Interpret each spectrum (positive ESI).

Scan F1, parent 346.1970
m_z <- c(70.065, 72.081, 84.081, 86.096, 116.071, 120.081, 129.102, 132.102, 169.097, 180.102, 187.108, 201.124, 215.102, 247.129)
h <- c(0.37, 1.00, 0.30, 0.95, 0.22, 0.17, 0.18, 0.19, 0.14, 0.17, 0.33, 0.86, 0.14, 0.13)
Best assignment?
Tentatively Leu-Asp-Val, CC(C)CC(N)C(=O)NC(CC(=O)O)C(=O)NC(C(=O)O)C(C)C or a related isomer (C15H27N3O6, [M+H]+). Retention time: 2.3 min.
Fragment ions: m/z 70.065 C4H8N+; m/z 72.081 C4H10N+; m/z 84.081 C5H10N+; m/z 86.096 C5H12N+; m/z 116.071 C5H10NO2+; m/z 120.081 C8H10N+; m/z 129.102 C6H13N2O+; m/z 132.102 C6H14NO2+; m/z 169.097 C8H13N2O2+ (C7H15NO4 lost); m/z 180.102 C10H14NO2+ (C5H14N2O4 lost); m/z 187.108 C8H15N2O3+ (C7H13NO3 lost); m/z 201.124 C9H17N2O3+ (C6H11NO3 lost); m/z 215.102 C9H15N2O4+ (C6H13NO2 lost); m/z 247.129 C10H19N2O5+ (C5H9NO lost)

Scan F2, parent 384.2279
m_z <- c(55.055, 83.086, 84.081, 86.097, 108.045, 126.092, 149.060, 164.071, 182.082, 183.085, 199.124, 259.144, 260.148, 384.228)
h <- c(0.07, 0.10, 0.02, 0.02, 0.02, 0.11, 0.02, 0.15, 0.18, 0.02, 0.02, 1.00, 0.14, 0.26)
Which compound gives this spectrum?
Ion formula probably C22H30N3O3+. Retention time: 3.1 min.
Fragment ions: m/z 55.055 C4H7+; m/z 83.086 C6H11+; m/z 126.092 C7H12NO+; m/z 164.071 C9H10NO2+; m/z 182.082 C9H12NO3+; m/z 259.144 C15H19N2O2+ (C7H11NO lost); m/z 384.228 C22H30N3O3+ (precursor)

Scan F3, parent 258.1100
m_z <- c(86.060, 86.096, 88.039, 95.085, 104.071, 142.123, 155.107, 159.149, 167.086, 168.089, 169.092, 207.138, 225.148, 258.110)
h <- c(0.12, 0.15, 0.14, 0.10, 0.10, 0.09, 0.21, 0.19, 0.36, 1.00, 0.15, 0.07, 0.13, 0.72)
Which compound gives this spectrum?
Composition C13H17NNaO3+; not identified further. Another ion of the same compound would help confirm this. Retention time: 3.4 min.

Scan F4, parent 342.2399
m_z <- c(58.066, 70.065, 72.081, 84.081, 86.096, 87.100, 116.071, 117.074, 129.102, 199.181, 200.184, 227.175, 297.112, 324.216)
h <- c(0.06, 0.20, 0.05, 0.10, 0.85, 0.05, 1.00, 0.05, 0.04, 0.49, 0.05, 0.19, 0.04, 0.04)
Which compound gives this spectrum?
Tentatively Ile-Ile-Pro, CCC(C)C(N)C(=O)NC(C(=O)N1CCCC1C(=O)O)C(C)CC or a related isomer (C17H31N3O4, [M+H]+). Likely class: Carboxylic acids and derivatives. Retention time: 2.5 min.
Fragment ions: m/z 58.066 C3H8N+; m/z 70.065 C4H8N+; m/z 72.081 C4H10N+; m/z 84.081 C5H10N+; m/z 86.096 C5H12N+; m/z 116.071 C5H10NO2+; m/z 129.102 C6H13N2O+; m/z 199.181 C11H23N2O+ (C6H9NO3 lost); m/z 227.175 C12H23N2O2+ (C5H9NO2 lost)
Ranked candidates for C17H31N3O4 [M+H]+: Ile-Ile-Pro, CCC(C)C(N)C(=O)NC(C(=O)N1CCCC1C(=O)O)C(C)CC, p=25%; Ile-Leu-Pro, CCC(C)C(N)C(=O)NC(CC(C)C)C(=O)N1CCCC1C(=O)O, p=8%; Leu-Ile-Pro, CCC(C)C(NC(=O)C(N)CC(C)C)C(=O)N1CCCC1C(=O)O, p=5%; Leu-Leu-Pro, CC(C)CC(N)C(=O)NC(CC(C)C)C(=O)N1CCCC1C(=O)O, p=5%; something else, p=57%

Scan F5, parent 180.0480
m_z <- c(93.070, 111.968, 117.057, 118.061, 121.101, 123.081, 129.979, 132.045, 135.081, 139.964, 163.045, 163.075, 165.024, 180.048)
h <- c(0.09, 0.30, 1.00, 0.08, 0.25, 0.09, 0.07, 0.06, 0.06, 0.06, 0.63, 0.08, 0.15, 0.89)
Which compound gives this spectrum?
Ion formula probably C9H10NOS+. Another ion of the same compound would help confirm this. Retention time: 2.5 min.
Fragment ions: m/z 93.070 C7H9+ (C2HNOS lost); m/z 117.057 C8H7N+•; m/z 132.045 C8H6NO+ (CH4S lost); m/z 163.045 C9H9NS+•; m/z 165.024 C8H7NOS+•; m/z 180.048 C9H10NOS+ (precursor)

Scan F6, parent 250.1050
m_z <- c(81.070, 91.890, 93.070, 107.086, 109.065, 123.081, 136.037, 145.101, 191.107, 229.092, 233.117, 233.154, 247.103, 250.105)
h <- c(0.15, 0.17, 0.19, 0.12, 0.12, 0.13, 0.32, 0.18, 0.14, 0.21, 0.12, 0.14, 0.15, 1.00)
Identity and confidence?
Likely formula C11H17NO4 ([M+Na]+, ion C11H17NNaO4+). Likely class: Carboxylic acids and derivatives. Another ion of the same compound would help confirm this. Retention time: 3.1 min.
Fragment ions: m/z 81.070 C6H9+ (C5H8NNaO4 lost); m/z 93.070 C7H9+ (C4H8NNaO4 lost); m/z 107.086 C8H11+ (C3H6NNaO4 lost); m/z 109.065 C7H9O+ (C4H8NNaO3 lost); m/z 123.081 C8H11O+ (C3H6NNaO3 lost); m/z 136.037 C5H7NNaO2+ (C6H10O2 lost); m/z 250.105 C11H17NNaO4+ (precursor)

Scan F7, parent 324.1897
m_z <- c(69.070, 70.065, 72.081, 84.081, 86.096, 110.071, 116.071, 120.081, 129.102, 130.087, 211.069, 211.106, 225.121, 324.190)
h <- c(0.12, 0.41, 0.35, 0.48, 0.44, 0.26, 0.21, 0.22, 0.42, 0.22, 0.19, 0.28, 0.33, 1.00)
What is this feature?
Likely formula C14H27N3O4 ([M+Na]+, ion C14H27N3NaO4+). Another ion of the same compound would help confirm this. Retention time: 2.2 min.
Fragment ions: m/z 69.070 C5H9+; m/z 70.065 C4H8N+; m/z 72.081 C4H10N+; m/z 84.081 C5H10N+; m/z 86.096 C5H12N+; m/z 110.071 C5H8N3+; m/z 116.071 C5H10NO2+; m/z 120.081 C8H10N+; m/z 129.102 C6H13N2O+ (C8H14NNaO3 lost); m/z 130.087 C6H12NO2+ (C8H15N2NaO2 lost); m/z 211.069 C7H12N2NaO4+ (C7H15N lost); m/z 211.106 C8H16N2NaO3+ (C6H11NO lost); m/z 225.121 C9H18N2NaO3+ (C5H9NO lost); m/z 324.190 C14H27N3NaO4+ (precursor)

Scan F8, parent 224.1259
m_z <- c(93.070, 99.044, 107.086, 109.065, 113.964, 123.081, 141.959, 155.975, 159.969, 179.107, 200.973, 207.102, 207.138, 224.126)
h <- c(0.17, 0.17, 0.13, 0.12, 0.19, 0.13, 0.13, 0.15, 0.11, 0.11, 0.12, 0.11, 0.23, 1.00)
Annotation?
Likely formula C10H19NO3 ([M+Na]+, ion C10H19NNaO3+). Another ion of the same compound would help confirm this. Retention time: 3.1 min.
Fragment ions: m/z 93.070 C7H9+ (C3H10NNaO3 lost); m/z 99.044 C5H7O2+ (C5H12NNaO lost); m/z 107.086 C8H11+ (C2H8NNaO3 lost); m/z 109.065 C7H9O+ (C3H10NNaO2 lost); m/z 123.081 C8H11O+ (C2H8NNaO2 lost); m/z 224.126 C10H19NNaO3+ (precursor)

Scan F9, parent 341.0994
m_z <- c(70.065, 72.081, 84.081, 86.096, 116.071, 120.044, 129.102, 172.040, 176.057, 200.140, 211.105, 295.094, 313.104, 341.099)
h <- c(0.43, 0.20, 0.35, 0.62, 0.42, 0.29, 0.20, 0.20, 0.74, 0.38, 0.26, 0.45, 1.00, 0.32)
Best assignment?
Likely formula C15H12N6O4 ([M+H]+, ion C15H13N6O4+). Retention time: 2.1 min.

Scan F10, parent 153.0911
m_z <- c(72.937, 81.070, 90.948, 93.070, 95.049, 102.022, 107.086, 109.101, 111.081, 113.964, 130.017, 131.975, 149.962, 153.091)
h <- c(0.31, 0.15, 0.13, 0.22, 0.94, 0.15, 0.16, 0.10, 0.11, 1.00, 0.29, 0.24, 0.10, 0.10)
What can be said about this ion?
Likely formula C9H12O2 ([M+H]+, ion C9H13O2+). Some main peaks are unassigned, so the spectrum may be mixed. Retention time: 2.1 min.

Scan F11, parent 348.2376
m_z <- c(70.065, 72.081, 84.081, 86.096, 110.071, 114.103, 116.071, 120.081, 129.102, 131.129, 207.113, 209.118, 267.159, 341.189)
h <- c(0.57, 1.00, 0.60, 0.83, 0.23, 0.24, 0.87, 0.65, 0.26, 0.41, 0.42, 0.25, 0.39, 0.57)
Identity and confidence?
Ion formula probably C17H34NO6+. Another ion of the same compound would help confirm this. Retention time: 2.4 min.
Fragment ions: m/z 70.065 C4H8N+; m/z 72.081 C4H10N+; m/z 84.081 C5H10N+; m/z 86.096 C5H12N+; m/z 116.071 C5H10NO2+; m/z 120.081 C8H10N+; m/z 267.159 C15H23O4+ (C2H11NO2 lost)

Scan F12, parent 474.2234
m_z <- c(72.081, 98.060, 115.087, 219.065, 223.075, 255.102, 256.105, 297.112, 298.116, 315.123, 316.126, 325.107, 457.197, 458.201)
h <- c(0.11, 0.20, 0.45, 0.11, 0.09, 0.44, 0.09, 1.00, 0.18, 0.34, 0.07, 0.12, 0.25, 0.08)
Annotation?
Ion formula probably C24H32N3O7+. Retention time: 3.1 min.
Fragment ions: m/z 72.081 C4H10N+; m/z 98.060 C5H8NO+; m/z 115.087 C5H11N2O+; m/z 219.065 C12H11O4+; m/z 223.075 C15H11O2+; m/z 255.102 C16H15O3+; m/z 297.112 C18H17O4+ (C6H15N3O3 lost); m/z 315.123 C18H19O5+ (C6H13N3O2 lost); m/z 325.107 C19H17O5+ (C5H15N3O2 lost); m/z 457.197 C24H29N2O7+ (NH3 lost)

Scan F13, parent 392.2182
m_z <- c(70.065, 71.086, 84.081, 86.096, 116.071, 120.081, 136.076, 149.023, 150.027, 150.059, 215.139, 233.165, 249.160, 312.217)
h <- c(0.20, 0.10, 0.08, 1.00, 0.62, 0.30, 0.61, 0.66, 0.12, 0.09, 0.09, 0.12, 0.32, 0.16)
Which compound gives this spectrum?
Tentatively Leu-Tyr-Pro, CC(C)CC(N)C(=O)NC(Cc1ccc(O)cc1)C(=O)N1CCCC1C(=O)O or a related isomer (C20H29N3O5, [M+H]+). Likely class: Carboxylic acids and derivatives. Retention time: 2.2 min.
Fragment ions: m/z 70.065 C4H8N+; m/z 71.086 C5H11+; m/z 84.081 C5H10N+; m/z 86.096 C5H12N+; m/z 116.071 C5H10NO2+; m/z 120.081 C8H10N+; m/z 136.076 C8H10NO+; m/z 149.023 C8H5O3+; m/z 215.139 C10H19N2O3+ (C10H11NO2 lost); m/z 233.165 C14H21N2O+ (C6H9NO4 lost); m/z 249.160 C14H21N2O2+ (C6H9NO3 lost)

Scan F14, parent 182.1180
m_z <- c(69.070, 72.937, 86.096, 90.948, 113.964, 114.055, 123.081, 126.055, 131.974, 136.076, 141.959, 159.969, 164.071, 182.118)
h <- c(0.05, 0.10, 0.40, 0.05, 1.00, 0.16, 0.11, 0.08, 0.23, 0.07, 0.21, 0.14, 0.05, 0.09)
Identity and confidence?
Composition C10H16NO2+; not identified further. Possibly formed in the source. Some main peaks are unassigned, so the spectrum may be mixed. Retention time: 3.1 min.

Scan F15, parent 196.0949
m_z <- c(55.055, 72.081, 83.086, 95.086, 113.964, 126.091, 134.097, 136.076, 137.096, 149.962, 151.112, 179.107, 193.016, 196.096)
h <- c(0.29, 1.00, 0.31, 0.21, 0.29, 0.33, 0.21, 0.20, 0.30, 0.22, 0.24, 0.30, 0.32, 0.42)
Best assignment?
Ion formula probably C8H15NNaO3+. Another ion of the same compound would help confirm this. Retention time: 2.5 min.
Fragment ions: m/z 55.055 C4H7+ (C4H8NNaO3 lost); m/z 72.081 C4H10N+ (C4H5NaO3 lost); m/z 83.086 C6H11+ (C2H4NNaO3 lost); m/z 95.086 C7H11+ (CH4NNaO3 lost); m/z 126.091 C7H12NO+ (CH3NaO2 lost); m/z 136.076 C8H10NO+ (H5NaO2 lost); m/z 196.096 C8H15NNaO3+ (precursor)

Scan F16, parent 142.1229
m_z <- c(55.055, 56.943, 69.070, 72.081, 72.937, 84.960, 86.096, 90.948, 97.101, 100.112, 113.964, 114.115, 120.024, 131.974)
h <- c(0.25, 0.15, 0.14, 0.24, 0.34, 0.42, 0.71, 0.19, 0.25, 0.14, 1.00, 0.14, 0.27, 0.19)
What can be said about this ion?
Composition C8H16NO+; not identified further. Some main peaks are unassigned, so the spectrum may be mixed. Retention time: 2.7 min.

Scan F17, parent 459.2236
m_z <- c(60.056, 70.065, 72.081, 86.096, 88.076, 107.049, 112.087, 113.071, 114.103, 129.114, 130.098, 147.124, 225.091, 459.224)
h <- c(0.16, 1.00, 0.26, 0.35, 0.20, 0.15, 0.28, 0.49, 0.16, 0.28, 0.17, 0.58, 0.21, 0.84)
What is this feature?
Ion formula probably C23H31N4O6+. Another ion of the same compound would help confirm this. Retention time: 2.7 min.
Fragment ions: m/z 70.065 C4H8N+; m/z 72.081 C4H10N+; m/z 86.096 C5H12N+; m/z 88.076 C4H10NO+; m/z 107.049 C7H7O+; m/z 112.087 C5H10N3+; m/z 113.071 C5H9N2O+; m/z 114.103 C5H12N3+; m/z 129.114 C5H13N4+; m/z 130.098 C5H12N3O+; m/z 147.124 C5H15N4O+; m/z 225.091 C15H13O2+; m/z 459.224 C23H31N4O6+ (precursor)

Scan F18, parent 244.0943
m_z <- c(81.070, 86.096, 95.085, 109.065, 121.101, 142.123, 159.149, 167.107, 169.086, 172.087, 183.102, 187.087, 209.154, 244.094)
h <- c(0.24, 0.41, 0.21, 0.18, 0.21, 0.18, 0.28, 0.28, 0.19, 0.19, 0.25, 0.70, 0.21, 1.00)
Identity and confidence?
Low-mass fragments fit 172.087 C10H10N3+, 121.101 C9H13+, 109.065 C7H9O+, 95.085 C7H11+, 86.096 C5H12N+, 81.070 C6H9+. Formula: undetermined. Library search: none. Retention time: 3.0 min.

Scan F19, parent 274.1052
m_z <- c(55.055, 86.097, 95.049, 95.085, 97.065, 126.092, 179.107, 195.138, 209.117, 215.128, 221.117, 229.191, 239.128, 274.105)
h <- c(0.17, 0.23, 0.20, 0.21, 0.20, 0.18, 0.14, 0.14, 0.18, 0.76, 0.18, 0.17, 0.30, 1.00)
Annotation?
Composition C13H17NNaO4+; not identified further. Likely class: Carboxylic acids and derivatives. Another ion of the same compound would help confirm this. Retention time: 2.6 min.
Fragment ions: m/z 55.055 C4H7+; m/z 86.097 C5H12N+ (C8H5NaO4 lost); m/z 95.049 C6H7O+ (C7H10NNaO3 lost); m/z 95.085 C7H11+ (C6H6NNaO4 lost); m/z 97.065 C6H9O+ (C7H8NNaO3 lost); m/z 126.092 C7H12NO+ (C6H5NaO3 lost); m/z 179.107 C11H15O2+ (C2H2NNaO2 lost); m/z 209.117 C12H17O3+ (CNNaO lost); m/z 221.117 C13H17O3+ (NNaO lost); m/z 274.105 C13H17NNaO4+ (precursor)

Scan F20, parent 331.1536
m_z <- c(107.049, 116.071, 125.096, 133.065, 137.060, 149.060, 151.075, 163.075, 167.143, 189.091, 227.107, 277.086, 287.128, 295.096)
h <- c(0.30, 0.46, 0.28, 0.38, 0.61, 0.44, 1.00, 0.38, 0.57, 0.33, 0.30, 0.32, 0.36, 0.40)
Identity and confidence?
Likely formula C19H22O5 ([M+H]+, ion C19H23O5+). Retention time: 3.3 min.
Fragment ions: m/z 107.049 C7H7O+; m/z 125.096 C8H13O+; m/z 133.065 C9H9O+ (C10H14O4 lost); m/z 137.060 C8H9O2+ (C11H14O3 lost); m/z 149.060 C9H9O2+ (C10H14O3 lost); m/z 151.075 C9H11O2+ (C10H12O3 lost); m/z 163.075 C10H11O2+ (C9H12O3 lost); m/z 167.143 C11H19O+ (C8H4O4 lost); m/z 189.091 C12H13O2+ (C7H10O3 lost); m/z 227.107 C15H15O2+ (C4H8O3 lost); m/z 287.128 C17H19O4+ (C2H4O lost)

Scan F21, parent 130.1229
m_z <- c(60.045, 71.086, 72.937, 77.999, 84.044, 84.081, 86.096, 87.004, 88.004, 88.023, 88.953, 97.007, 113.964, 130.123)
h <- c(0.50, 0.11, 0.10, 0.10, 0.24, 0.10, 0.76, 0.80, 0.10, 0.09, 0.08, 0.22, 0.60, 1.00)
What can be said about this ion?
Ion formula probably C7H16NO+. Retention time: 2.7 min.

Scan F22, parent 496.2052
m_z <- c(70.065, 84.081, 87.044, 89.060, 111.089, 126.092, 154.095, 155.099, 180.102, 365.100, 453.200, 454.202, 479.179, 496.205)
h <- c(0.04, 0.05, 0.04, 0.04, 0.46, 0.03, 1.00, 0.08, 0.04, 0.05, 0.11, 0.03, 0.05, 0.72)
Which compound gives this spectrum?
Likely formula C24H31N3O7 ([M+Na]+, ion C24H31N3NaO7+). Retention time: 3.1 min.
Fragment ions: m/z 84.081 C5H10N+; m/z 111.089 C4H12N2Na+; m/z 154.095 C5H13N3NaO+; m/z 365.100 C19H18NaO6+ (C5H13N3O lost); m/z 453.200 C23H30N2NaO6+ (HNCO lost); m/z 479.179 C24H28N2NaO7+ (NH3 lost); m/z 496.205 C24H31N3NaO7+ (precursor)

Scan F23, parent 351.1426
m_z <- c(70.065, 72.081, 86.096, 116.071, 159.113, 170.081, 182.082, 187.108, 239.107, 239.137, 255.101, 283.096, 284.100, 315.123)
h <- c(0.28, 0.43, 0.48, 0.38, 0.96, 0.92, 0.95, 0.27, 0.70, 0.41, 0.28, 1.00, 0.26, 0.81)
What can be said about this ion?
Mass differences fit 2 H2O to 315.123. Low-mass fragments fit 170.081 C8H12NO3+, 159.113 C7H15N2O2+, 116.071 C5H10NO2+, 86.096 C5H12N+, 72.081 C4H10N+, 70.065 C4H8N+. Formula: undetermined. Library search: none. Retention time: 2.5 min.

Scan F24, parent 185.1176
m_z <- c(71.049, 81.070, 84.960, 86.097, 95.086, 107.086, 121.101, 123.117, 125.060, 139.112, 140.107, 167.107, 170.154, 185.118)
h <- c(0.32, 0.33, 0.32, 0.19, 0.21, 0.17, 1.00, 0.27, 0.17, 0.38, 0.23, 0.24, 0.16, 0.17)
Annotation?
Mass differences fit H2O to 167.107, CH2O2 to 139.112, CH2O2 + H2O to 121.101. Low-mass fragments fit 140.107 C8H14NO+, 139.112 C9H15O+, 125.060 C7H9O2+, 123.117 C9H15+, 121.101 C9H13+, 107.086 C8H11+, 95.086 C7H11+, 81.070 C6H9+, 71.049 C4H7O+. Formula: undetermined. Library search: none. Retention time: 2.5 min.

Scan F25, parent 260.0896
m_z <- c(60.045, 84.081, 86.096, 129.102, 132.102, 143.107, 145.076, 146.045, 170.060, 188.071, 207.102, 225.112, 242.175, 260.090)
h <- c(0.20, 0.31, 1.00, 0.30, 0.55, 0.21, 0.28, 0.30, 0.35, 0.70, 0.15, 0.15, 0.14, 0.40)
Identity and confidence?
Likely 3-(4-hydroxyphenyl)-2-(propanoylamino)propanoic acid, CCC(=O)NC(Cc1ccc(O)cc1)C(=O)O (C12H15NO4, [M+Na]+). Likely class: Carboxylic acids and derivatives. Another ion of the same compound would help confirm this. Retention time: 2.1 min.
Fragment ions: m/z 60.045 C2H6NO+; m/z 84.081 C5H10N+ (C7H5NaO4 lost); m/z 86.096 C5H12N+ (C7H3NaO4 lost); m/z 146.045 C5H8NO4+ (C7H7Na lost); m/z 170.060 C11H8NO+ (CH7NaO3 lost); m/z 188.071 C11H10NO2+ (CH5NaO2 lost); m/z 207.102 C12H15O3+ (NNaO lost); m/z 260.090 C12H15NNaO4+ (precursor)

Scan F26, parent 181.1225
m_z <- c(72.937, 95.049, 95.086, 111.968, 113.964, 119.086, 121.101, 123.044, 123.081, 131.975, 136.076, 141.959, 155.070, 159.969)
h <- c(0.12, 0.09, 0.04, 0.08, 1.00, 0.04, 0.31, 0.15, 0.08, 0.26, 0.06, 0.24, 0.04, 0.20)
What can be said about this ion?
Likely formula C11H16O2 ([M+H]+, ion C11H17O2+). Some main peaks are unassigned, so the spectrum may be mixed. Retention time: 2.6 min.

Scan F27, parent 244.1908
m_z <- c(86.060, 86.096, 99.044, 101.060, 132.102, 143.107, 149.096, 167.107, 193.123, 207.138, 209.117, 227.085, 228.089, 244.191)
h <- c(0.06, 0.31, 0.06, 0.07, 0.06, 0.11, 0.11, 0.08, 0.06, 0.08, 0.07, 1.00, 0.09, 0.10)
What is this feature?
Likely formula C13H25NO3 ([M+H]+, ion C13H26NO3+). Some main peaks are unassigned, so the spectrum may be mixed. Retention time: 2.4 min.

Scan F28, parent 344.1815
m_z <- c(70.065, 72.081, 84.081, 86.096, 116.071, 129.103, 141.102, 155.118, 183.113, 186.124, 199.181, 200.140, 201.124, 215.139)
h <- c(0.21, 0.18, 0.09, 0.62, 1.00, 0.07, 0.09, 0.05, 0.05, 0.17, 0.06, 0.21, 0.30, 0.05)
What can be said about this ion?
Tentatively Asp-Ile-Pro, CCC(C)C(NC(=O)C(N)CC(=O)O)C(=O)N1CCCC1C(=O)O or a related isomer (C15H25N3O6, [M+H]+). Likely class: Carboxylic acids and derivatives. Retention time: 2.0 min.
Fragment ions: m/z 70.065 C4H8N+; m/z 72.081 C4H10N+; m/z 84.081 C5H10N+; m/z 86.096 C5H12N+; m/z 116.071 C5H10NO2+; m/z 129.103 C6H13N2O+; m/z 141.102 C7H13N2O+; m/z 155.118 C8H15N2O+ (C7H11NO5 lost); m/z 183.113 C9H15N2O2+ (C6H11NO4 lost); m/z 186.124 C8H16N3O2+ (C7H10O4 lost); m/z 199.181 C11H23N2O+ (C4H3NO5 lost); m/z 200.140 C9H18N3O2+ (C6H8O4 lost); m/z 201.124 C9H17N2O3+ (C6H9NO3 lost); m/z 215.139 C10H19N2O3+ (C5H7NO3 lost)
Ranked candidates for C15H25N3O6 [M+H]+: Asp-Ile-Pro, CCC(C)C(NC(=O)C(N)CC(=O)O)C(=O)N1CCCC1C(=O)O, p=54%; Asp-Leu-Pro, CC(C)CC(NC(=O)C(N)CC(=O)O)C(=O)N1CCCC1C(=O)O, p=5%; something else, p=41%

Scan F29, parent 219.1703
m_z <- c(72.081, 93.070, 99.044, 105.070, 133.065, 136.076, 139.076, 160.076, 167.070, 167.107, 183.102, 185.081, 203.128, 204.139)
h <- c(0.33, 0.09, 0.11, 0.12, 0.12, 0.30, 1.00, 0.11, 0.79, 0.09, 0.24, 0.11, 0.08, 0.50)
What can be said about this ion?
Ion formula probably C10H23N2O3+. Another ion of the same compound would help confirm this. Some main peaks are unassigned, so the spectrum may be mixed. Retention time: 2.1 min.

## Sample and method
Organism: Homo sapiens
MS platform: Q Exactive
This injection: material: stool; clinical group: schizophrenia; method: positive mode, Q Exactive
Dataset: Schizophrenia and aging study
